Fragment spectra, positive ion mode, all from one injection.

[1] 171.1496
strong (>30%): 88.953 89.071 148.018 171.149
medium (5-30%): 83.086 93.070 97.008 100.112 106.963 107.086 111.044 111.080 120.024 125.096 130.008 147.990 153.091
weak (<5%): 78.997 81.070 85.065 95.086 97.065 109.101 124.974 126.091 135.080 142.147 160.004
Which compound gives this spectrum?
C9H19N2O+; most likely C9H18N2O as [M+H]+. No structure assigned. RT 113 s.

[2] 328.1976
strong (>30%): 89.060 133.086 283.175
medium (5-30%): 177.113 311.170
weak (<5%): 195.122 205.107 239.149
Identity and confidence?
Likely O=COCCOCCOCCOCCOCCOCCO (C13H26O8, [M+NH4]+). (p = 0.73). RT 120 s.
Chance of each structure for C13H26O8 [M+NH4]+: O=COCCOCCOCCOCCOCCOCCO 73%; not listed 27%
Peak formulas, by exact mass: 89.060 C4H9O2+ from *CCOCCO; 133.086 C6H13O3+ from *CCOCCOCCO; 177.113 C8H17O4+ from *CCOCCOCCOCCO; 283.175 C12H27O7+ loss of CH3NO; 311.170 C13H27O8+ loss of NH3

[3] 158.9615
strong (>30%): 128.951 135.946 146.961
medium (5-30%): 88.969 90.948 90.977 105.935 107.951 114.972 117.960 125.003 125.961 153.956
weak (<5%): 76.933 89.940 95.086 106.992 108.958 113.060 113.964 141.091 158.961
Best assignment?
Reads as inorganic or metal-containing ion. (p = 0.80). RT 109 s.

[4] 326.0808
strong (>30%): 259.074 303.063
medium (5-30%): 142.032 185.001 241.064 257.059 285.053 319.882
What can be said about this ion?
Probably not a sample metabolite as such: iron adduct ion, FeC12H20N3O4+. A better scan would help confirm this. (p = 0.73). RT 105 s.

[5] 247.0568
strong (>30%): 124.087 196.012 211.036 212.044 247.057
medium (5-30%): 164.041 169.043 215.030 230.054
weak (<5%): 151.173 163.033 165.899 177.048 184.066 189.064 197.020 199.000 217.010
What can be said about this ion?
Mass differences fit CH4O to 215.030, 2 H2O to 211.036. RT 102 s.

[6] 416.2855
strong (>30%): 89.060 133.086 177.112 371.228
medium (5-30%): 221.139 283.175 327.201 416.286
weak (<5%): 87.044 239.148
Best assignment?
C18H42NO9+; most likely C18H38O9 as [M+NH4]+. No structure assigned. Likely class: Organooxygen compounds. (p = 0.84). RT 120 s.
Chance of each structure for C18H38O9 [M+NH4]+: 3,6,9,12,15,18,21,24-octaoxahexacosan-1-ol, CCOCCOCCOCCOCCOCCOCCOCCOCCO 41%; not listed 59%
Peak formulas, by exact mass: 87.044 C4H7O2+; 89.060 C4H9O2+; 133.086 C6H13O3+; 177.112 C8H17O4+; 221.139 C10H21O5+ loss of C8H21NO4; 283.175 C12H27O7+ loss of C6H15NO2; 327.201 C14H31O8+ loss of C4H11NO; 371.228 C16H35O9+ loss of C2H7N; 416.286 C18H42NO9+ precursor

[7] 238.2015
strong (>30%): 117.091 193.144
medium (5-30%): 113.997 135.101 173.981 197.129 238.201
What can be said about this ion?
Ion formula probably C11H28NO4+. Likely class: Organooxygen compounds. (p = 0.67). RT 112 s.
Chance of each structure for C11H24O4 [M+NH4]+: 1-[1-(1-ethoxypropan-2-yloxy)propan-2-yloxy]propan-2-ol, CCOCC(C)OCC(C)OCC(C)O 13%; 3-[3-(3-ethoxypropoxy)propoxy]propan-1-ol, CCOCCCOCCCOCCCO 5%; not listed 82%
Peak formulas, by exact mass: 117.091 C6H13O2+ loss of C5H15NO2; 135.101 C6H15O3+ loss of C5H13NO; 193.144 C9H21O4+ loss of C2H7N; 238.201 C11H28NO4+ precursor

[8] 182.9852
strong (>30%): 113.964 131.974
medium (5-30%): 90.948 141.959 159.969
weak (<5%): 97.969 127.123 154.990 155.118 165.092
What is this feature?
Reads as inorganic or metal-containing ion. (p = 0.80). RT 124 s.

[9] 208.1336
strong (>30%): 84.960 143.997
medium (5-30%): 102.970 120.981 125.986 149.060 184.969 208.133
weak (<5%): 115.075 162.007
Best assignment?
Ion formula probably C12H18NO2+. Some main peaks are unassigned, so the spectrum may be mixed. RT 103 s.

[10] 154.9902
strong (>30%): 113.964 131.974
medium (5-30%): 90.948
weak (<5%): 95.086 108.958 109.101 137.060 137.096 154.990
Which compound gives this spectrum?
Probably not a sample metabolite as such: iron adduct ion, FeC4H7N2O+. (p = 0.92). RT 116 s.

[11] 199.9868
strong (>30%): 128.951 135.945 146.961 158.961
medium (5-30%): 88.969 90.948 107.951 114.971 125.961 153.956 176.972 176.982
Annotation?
Reads as inorganic or metal-containing ion. (p = 0.80). RT 99 s.

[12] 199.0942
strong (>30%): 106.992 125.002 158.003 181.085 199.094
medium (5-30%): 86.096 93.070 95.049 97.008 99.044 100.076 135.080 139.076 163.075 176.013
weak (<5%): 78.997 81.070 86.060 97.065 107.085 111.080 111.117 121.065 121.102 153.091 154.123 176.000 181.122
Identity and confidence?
No confident match or formula. RT 114 s.

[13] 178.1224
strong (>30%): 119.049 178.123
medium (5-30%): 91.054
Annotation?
Composition C11H16NO+; not identified further. (p = 1.00). RT 120 s.
Chance of each structure for C11H16NO [M]+: trimethyl(phenacyl)azanium, C[N+](C)(C)CC(=O)c1ccccc1 28%; (2-formylphenyl)methyl-trimethylazanium, C[N+](C)(C)Cc1ccccc1C=O 18%; [(E)-2-(4-hydroxyphenyl)ethenyl]-trimethylazanium, C[N+](C)(C)C=Cc1ccc(O)cc1 13%; trimethyl-(4-methylbenzoyl)azanium, Cc1ccc(C(=O)[N+](C)(C)C)cc1 5%; not listed 36%
Peak formulas, by exact mass: 91.054 C7H7+ loss of C4H9NO; 119.049 C8H7O+ loss of C3H9N; 178.123 C11H16NO+ precursor

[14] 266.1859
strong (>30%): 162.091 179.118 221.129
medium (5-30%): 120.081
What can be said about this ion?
Ion formula probably C14H24N3O2+. Another ion of the same compound would help confirm this. (p = 0.88). RT 98 s.
Peak formulas, by exact mass: 120.081 C8H10N+ loss of C6H14N2O2; 162.091 C10H12NO+ loss of C4H12N2O; 179.118 C10H15N2O+ loss of C4H9NO; 221.129 C12H17N2O2+ loss of C2H7N

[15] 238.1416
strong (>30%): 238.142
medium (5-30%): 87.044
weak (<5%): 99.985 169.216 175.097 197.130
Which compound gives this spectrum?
C11H21NNaO3+; most likely C11H21NO3 as [M+Na]+. No structure assigned. Another ion of the same compound would help confirm this. (p = 0.76). RT 119 s.
Peak formulas, by exact mass: 87.044 C4H7O2+ loss of C7H14NNaO; 238.142 C11H21NNaO3+ precursor

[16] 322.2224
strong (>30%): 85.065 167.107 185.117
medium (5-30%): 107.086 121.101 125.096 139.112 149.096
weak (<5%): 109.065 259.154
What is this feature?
C15H32NO6+; most likely C15H28O6 as [M+NH4]+. No structure assigned. (p = 0.89). RT 109 s.
Peak formulas, by exact mass: 85.065 C5H9O+; 107.086 C8H11+; 121.101 C9H13+; 125.096 C8H13O+ loss of C7H19NO5; 139.112 C9H15O+ loss of C6H17NO5; 149.096 C10H13O+ loss of C5H19NO5; 167.107 C10H15O2+ loss of C5H17NO4; 259.154 C13H23O5+ loss of C2H9NO

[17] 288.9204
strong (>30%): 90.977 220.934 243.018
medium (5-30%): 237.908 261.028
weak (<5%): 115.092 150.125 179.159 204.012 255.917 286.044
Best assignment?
Reads as inorganic or metal-containing ion. A better scan would help confirm this. (p = 0.66). RT 110 s.

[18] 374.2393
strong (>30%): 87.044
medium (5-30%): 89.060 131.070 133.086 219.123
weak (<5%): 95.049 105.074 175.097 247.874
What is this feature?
Ion formula probably C15H36NO9+. (p = 0.66). RT 116 s.
Chance of each structure for C15H32O9 [M+NH4]+: COC(O)COCCOCCOCCOCCOCCOCCO 41%; not listed 59%
Peak formulas, by exact mass: 87.044 C4H7O2+; 89.060 C4H9O2+; 131.070 C6H11O3+; 133.086 C6H13O3+; 175.097 C8H15O4+ loss of C7H21NO5

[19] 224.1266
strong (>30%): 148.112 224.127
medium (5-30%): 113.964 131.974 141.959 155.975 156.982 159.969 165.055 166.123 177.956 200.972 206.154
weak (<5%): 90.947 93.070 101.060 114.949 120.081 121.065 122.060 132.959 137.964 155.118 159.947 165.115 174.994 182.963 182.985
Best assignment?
Composition C10H19NNaO3+; not identified further. Another ion of the same compound would help confirm this. RT 117 s.

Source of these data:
Organism: Amycolatopsis
Instrument: Q-Exactive
Preparation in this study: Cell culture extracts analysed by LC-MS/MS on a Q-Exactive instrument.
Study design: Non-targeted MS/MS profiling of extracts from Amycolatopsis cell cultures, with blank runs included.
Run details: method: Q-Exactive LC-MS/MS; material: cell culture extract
Dataset: Amycolatopsis Extracts
